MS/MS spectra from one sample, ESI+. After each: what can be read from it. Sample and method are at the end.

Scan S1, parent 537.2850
m/z:255.211; height:6; ann:C19H27+
m/z:365.324; height:12; ann:C24H45S+
m/z:366.323; height:10
m/z:383.331; height:7
m/z:441.333; height:100; ann:C27H46NaO3+ (loss of O4S)
m/z:442.337; height:26
m/z:459.343; height:45
m/z:460.347; height:10
Annotation: Likely formula C27H46O7S ([M+Na]+, ion C27H46NaO7S+). RT = 5.2 min

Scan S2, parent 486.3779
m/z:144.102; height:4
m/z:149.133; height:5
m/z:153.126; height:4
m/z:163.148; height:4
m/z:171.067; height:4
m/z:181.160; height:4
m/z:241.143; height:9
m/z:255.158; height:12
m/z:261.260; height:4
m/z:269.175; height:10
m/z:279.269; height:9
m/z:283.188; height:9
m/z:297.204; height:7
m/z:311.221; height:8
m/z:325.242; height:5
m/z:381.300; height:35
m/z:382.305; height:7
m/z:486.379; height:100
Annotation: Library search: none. No confident formula. Small ions: 171.067 C9H7N4+, 163.148 C12H19+, 149.133 C11H17+, 144.102 C7H14NO2+. RT = 5.3 min

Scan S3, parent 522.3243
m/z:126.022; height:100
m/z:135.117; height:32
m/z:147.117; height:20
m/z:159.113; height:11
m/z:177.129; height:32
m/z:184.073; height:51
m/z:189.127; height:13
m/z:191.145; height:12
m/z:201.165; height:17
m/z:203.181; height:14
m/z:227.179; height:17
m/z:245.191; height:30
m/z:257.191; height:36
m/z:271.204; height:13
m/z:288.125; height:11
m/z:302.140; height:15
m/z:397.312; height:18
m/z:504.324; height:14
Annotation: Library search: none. No confident formula. Small ions: 147.117 C11H15+, 135.117 C10H15+. RT = 5.6 min

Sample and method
Listed for the study as a whole: Alouatta sara, Amazona leucocephala, apteryx mantelli, Arapaima gigas
Instrument: maXis
Method: positive ESI, C18, maXis qTOF
Extract: methanol (100%)
Order: pelecaniformes
Material: gall bladder
Project: BileAcid - AnimalExtracts 88 positive
